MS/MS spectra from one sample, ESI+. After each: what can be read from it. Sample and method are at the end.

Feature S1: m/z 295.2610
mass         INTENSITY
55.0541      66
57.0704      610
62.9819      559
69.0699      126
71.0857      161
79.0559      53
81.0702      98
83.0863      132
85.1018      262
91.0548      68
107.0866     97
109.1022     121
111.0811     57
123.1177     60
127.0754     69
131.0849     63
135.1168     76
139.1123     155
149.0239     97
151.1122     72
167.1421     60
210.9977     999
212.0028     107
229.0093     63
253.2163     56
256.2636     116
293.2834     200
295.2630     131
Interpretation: Fragments with one fitting formula: 91.0548 C7H7+, 85.1018 C6H13+, 83.0863 C6H11+, 81.0702 C6H9+, 71.0857 C5H11+, 69.0699 C5H9+, 57.0704 C4H9+, 55.0541 C4H7+. Formula: undetermined. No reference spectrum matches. Observed at 9.9 min.

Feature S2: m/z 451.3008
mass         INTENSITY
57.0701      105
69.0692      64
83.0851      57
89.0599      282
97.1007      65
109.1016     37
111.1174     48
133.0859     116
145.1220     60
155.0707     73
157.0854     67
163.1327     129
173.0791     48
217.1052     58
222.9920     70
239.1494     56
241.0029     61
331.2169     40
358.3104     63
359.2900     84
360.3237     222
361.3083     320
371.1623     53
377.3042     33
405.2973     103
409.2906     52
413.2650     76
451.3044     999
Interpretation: C24H44NaO6+; most likely C24H44O6 as [M+Na]+. No structure assigned. This scan alone may not settle the call. (p = 0.86). Observed at 10.0 min.
Peaks: 57.0701 C4H9+; 69.0692 C5H9+; 83.0851 C6H11+; 97.1007 C7H13+; 109.1016 C8H13+; 111.1174 C8H15+; 145.1220 C8H17O2+; 155.0707 C8H11O3+; 157.0854 C8H13O3+; 163.1327 C8H19O3+; 173.0791 C6H14NaO4+; 217.1052 C8H18NaO5+; 239.1494 C10H23O6+; 359.2900 C22H40NaO2+ loss of C2H4O4; 405.2973 C23H42NaO4+ loss of CH2O2; 409.2906 C22H42NaO5+ loss of C2H2O; 451.3044 C24H44NaO6+ (precursor)

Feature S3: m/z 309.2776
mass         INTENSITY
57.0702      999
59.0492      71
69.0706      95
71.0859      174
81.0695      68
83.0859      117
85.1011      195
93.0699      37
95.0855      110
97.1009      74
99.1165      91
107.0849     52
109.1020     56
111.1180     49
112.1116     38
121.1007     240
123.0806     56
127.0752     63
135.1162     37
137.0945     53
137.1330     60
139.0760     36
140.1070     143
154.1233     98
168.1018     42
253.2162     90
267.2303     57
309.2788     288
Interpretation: C20H37O2+; most likely C20H36O2 as [M+H]+. No structure assigned. (p = 0.79). Observed at 10.1 min.
Peaks: 57.0702 C4H9+; 59.0492 C3H7O+; 69.0706 C5H9+; 71.0859 C5H11+; 81.0695 C6H9+; 83.0859 C6H11+; 85.1011 C6H13+; 95.0855 C7H11+; 97.1009 C7H13+; 99.1165 C7H15+; 107.0849 C8H11+; 109.1020 C8H13+; 121.1007 C9H13+; 123.0806 C8H11O+; 127.0752 C7H11O2+; 137.1330 C10H17+; 253.2162 C16H29O2+ loss of C4H8; 267.2303 C17H31O2+ loss of C3H6; 309.2788 C20H37O2+ (precursor)

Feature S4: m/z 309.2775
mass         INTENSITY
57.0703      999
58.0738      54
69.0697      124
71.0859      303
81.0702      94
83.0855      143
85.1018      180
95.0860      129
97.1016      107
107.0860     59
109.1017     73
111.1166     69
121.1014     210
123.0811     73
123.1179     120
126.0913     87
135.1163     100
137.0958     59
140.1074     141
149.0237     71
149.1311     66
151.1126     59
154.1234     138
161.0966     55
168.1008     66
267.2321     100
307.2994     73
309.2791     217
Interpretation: C20H37O2+; most likely C20H36O2 as [M+H]+. No structure assigned. (p = 0.78). Observed at 10.2 min.
Peaks: 57.0703 C4H9+; 69.0697 C5H9+; 71.0859 C5H11+; 81.0702 C6H9+; 83.0855 C6H11+; 85.1018 C6H13+; 95.0860 C7H11+; 97.1016 C7H13+; 107.0860 C8H11+; 109.1017 C8H13+; 111.1166 C8H15+; 121.1014 C9H13+; 123.0811 C8H11O+; 135.1163 C10H15+; 137.0958 C9H13O+; 151.1126 C10H15O+; 267.2321 C17H31O2+ loss of C3H6; 309.2791 C20H37O2+ (precursor)

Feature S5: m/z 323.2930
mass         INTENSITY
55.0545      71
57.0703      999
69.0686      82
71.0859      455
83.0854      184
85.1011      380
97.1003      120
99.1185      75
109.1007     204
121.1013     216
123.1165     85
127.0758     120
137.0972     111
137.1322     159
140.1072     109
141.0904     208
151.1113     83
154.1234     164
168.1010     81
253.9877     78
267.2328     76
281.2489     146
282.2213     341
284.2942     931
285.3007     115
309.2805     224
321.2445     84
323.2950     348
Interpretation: Ion formula probably C21H39O2+. May be an in-source fragment. (p = 0.66). Observed at 10.3 min.
Peaks: 55.0545 C4H7+; 57.0703 C4H9+; 71.0859 C5H11+; 83.0854 C6H11+; 85.1011 C6H13+; 97.1003 C7H13+; 109.1007 C8H13+; 121.1013 C9H13+; 123.1165 C9H15+; 127.0758 C7H11O2+; 137.1322 C10H17+; 141.0904 C8H13O2+; 151.1113 C10H15O+; 267.2328 C17H31O2+ loss of C4H8; 281.2489 C18H33O2+ loss of C3H6; 309.2805 C20H37O2+ loss of CH2; 323.2950 C21H39O2+ (precursor)

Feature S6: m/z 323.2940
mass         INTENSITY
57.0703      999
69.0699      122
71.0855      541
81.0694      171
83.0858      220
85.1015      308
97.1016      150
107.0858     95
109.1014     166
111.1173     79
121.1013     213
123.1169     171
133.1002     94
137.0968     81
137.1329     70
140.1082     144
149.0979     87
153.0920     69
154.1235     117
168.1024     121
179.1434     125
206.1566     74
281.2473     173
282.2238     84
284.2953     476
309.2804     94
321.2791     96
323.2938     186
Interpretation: Fragments with one fitting formula: 137.1329 C10H17+, 137.0968 C9H13O+, 123.1169 C9H15+, 121.1013 C9H13+, 111.1173 C8H15+, 109.1014 C8H13+, 107.0858 C8H11+, 97.1016 C7H13+, 85.1015 C6H13+, 83.0858 C6H11+, 81.0694 C6H9+, 71.0855 C5H11+, 69.0699 C5H9+, 57.0703 C4H9+. Formula: undetermined. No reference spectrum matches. Observed at 10.3 min.

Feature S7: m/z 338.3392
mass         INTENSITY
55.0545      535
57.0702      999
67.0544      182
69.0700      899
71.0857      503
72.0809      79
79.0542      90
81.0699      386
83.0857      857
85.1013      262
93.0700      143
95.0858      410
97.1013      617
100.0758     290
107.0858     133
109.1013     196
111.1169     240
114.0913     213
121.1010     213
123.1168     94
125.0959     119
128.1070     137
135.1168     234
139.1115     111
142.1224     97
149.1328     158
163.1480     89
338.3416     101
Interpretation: C22H44NO+; most likely C22H43NO as [M+H]+. No structure assigned. Likely class: Fatty Acyls. (p = 0.89). Observed at 10.6 min.
Peaks: 55.0545 C4H7+; 57.0702 C4H9+; 67.0544 C5H7+; 69.0700 C5H9+; 71.0857 C5H11+; 72.0809 C4H10N+; 79.0542 C6H7+; 81.0699 C6H9+; 83.0857 C6H11+; 85.1013 C6H13+; 93.0700 C7H9+; 95.0858 C7H11+; 97.1013 C7H13+; 100.0758 C5H10NO+; 107.0858 C8H11+; 109.1013 C8H13+; 111.1169 C8H15+; 114.0913 C6H12NO+; 121.1010 C9H13+; 123.1168 C9H15+; 125.0959 C8H13O+; 128.1070 C7H14NO+; 135.1168 C10H15+; 139.1115 C9H15O+; 142.1224 C8H16NO+; 149.1328 C11H17+; 163.1480 C12H19+; 338.3416 C22H44NO+ (precursor)

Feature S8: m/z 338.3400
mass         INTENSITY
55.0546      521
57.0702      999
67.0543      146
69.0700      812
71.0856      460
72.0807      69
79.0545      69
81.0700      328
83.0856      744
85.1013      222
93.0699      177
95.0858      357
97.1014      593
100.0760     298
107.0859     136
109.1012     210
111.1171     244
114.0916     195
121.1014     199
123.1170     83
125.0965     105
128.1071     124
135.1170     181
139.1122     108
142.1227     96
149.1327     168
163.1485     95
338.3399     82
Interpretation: C22H44NO+; most likely C22H43NO as [M+H]+. No structure assigned. Likely class: Fatty Acyls. (p = 0.88). Observed at 10.7 min.
Peaks: 55.0546 C4H7+; 57.0702 C4H9+; 67.0543 C5H7+; 69.0700 C5H9+; 71.0856 C5H11+; 72.0807 C4H10N+; 79.0545 C6H7+; 81.0700 C6H9+; 83.0856 C6H11+; 85.1013 C6H13+; 93.0699 C7H9+; 95.0858 C7H11+; 97.1014 C7H13+; 100.0760 C5H10NO+; 107.0859 C8H11+; 109.1012 C8H13+; 111.1171 C8H15+; 114.0916 C6H12NO+; 121.1014 C9H13+; 123.1170 C9H15+; 125.0965 C8H13O+; 128.1071 C7H14NO+; 135.1170 C10H15+; 139.1122 C9H15O+; 142.1227 C8H16NO+; 149.1327 C11H17+; 163.1485 C12H19+; 338.3399 C22H44NO+ (precursor)

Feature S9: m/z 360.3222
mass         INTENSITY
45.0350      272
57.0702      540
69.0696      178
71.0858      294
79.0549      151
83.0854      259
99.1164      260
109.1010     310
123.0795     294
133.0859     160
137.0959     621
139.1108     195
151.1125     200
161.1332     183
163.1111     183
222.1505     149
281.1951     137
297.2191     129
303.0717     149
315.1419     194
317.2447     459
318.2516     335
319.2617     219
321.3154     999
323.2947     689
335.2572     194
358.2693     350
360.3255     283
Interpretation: Composition C22H43NNaO+; not identified further. This ion alone may not settle the call. Observed at 10.7 min.

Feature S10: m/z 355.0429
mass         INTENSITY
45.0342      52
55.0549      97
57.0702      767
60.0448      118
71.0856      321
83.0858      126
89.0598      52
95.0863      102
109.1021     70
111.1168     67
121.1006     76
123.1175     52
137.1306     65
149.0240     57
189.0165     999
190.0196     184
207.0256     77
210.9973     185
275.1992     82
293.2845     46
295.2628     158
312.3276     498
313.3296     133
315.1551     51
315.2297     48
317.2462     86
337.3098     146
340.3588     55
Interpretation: Ion formula probably C16H12NaO8+. Observed at 10.9 min.

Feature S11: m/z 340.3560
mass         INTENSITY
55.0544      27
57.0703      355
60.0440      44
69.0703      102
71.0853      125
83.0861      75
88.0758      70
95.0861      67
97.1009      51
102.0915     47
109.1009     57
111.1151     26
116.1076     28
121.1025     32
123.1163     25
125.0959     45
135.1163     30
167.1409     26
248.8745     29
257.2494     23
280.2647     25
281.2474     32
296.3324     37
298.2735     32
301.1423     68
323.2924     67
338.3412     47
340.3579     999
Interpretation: Tentative formulas, best first: C22H46NO+ 0.62. Top candidate: [M+H]+ of C22H45NO. Under C22H46NO+: fragment formulas: 296.3324 C20H42N+, 135.1163 C10H15+, 125.0959 C8H13O+, 123.1163 C9H15+, 116.1076 C6H14NO+, 109.1009 C8H13+, 102.0915 C5H12NO+, 97.1009 C7H13+, 95.0861 C7H11+, 88.0758 C4H10NO+, 83.0861 C6H11+, 71.0853 C5H11+, 69.0703 C5H9+, 60.0440 C2H6NO+, 57.0703 C4H9+, 55.0544 C4H7+. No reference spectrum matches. Observed at 10.9 min.

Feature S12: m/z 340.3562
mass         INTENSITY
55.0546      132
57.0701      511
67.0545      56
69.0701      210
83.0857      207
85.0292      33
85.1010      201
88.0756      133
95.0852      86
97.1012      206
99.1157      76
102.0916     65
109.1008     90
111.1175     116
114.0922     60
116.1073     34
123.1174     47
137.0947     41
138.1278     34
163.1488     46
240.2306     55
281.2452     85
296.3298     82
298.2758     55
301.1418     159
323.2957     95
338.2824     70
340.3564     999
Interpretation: Tentative formulas, best first: C22H46NO+ 0.58. Top candidate: [M+H]+ of C22H45NO. Under C22H46NO+: main product ions: 296.3298 C20H42N+, 163.1488 C12H19+, 138.1278 C9H16N+, 123.1174 C9H15+, 116.1073 C6H14NO+, 114.0922 C6H12NO+, 111.1175 C8H15+, 109.1008 C8H13+, 102.0916 C5H12NO+, 97.1012 C7H13+, 95.0852 C7H11+, 88.0756 C4H10NO+, 85.1010 C6H13+, 83.0857 C6H11+, 69.0701 C5H9+, 67.0545 C5H7+, 57.0701 C4H9+, 55.0546 C4H7+. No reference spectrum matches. Observed at 11.0 min.

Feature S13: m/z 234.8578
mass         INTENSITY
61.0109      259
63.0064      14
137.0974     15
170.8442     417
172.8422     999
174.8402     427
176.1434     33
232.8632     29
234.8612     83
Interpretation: Reads as inorganic or metal-containing ion. (p = 0.80). Observed at 11.5 min.

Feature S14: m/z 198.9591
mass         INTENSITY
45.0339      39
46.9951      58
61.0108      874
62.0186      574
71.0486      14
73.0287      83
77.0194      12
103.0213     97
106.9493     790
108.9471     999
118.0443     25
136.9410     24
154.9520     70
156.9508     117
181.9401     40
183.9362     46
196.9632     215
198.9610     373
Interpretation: Neutral losses: C2H2O to 156.9508. Formula: undetermined. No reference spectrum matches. Observed at 11.7 min.

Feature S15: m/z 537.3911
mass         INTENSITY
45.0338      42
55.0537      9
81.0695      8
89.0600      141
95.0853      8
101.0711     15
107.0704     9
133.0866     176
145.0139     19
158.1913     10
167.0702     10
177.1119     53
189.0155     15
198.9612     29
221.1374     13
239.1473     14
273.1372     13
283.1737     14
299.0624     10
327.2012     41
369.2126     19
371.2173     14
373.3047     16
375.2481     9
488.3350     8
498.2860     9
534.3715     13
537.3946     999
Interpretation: Ion formula probably C35H53O4+. (p = 0.68). Observed at 11.8 min.
Peaks: 45.0338 C2H5O+; 55.0537 C4H7+; 81.0695 C6H9+; 95.0853 C7H11+; 107.0704 C4H11O3+; 167.0702 C9H11O3+; 537.3946 C35H53O4+ (precursor)

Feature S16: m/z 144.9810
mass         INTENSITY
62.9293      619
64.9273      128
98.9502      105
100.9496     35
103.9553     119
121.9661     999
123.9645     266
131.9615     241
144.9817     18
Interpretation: Reads as inorganic or metal-containing ion. (p = 0.80). Observed at 11.9 min.

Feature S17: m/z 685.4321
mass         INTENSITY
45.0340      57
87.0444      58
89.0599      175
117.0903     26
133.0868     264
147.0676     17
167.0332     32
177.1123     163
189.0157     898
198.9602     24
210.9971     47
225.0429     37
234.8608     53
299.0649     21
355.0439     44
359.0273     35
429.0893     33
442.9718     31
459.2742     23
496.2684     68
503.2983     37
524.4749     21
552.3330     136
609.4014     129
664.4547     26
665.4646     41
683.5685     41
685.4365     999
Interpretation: Ion formula probably C42H63NaO4P+. This ion alone may not settle the call. Observed at 11.9 min.

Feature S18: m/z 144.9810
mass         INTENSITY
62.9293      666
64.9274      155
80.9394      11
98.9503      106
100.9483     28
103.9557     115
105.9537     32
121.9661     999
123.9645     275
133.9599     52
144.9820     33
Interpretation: Reads as inorganic or metal-containing ion. (p = 0.80). Observed at 12.0 min.

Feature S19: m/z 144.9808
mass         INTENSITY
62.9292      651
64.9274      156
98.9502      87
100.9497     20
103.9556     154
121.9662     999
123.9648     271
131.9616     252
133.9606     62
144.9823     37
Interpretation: Reads as inorganic or metal-containing ion. (p = 0.80). Observed at 12.0 min.

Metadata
Organism: Taonia atomaria
Instrument: LCMS-qTOF
Preparation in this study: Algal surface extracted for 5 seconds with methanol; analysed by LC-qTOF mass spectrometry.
Extract: methanol, 5 s surface rinse
Material: algal surface extract
Study: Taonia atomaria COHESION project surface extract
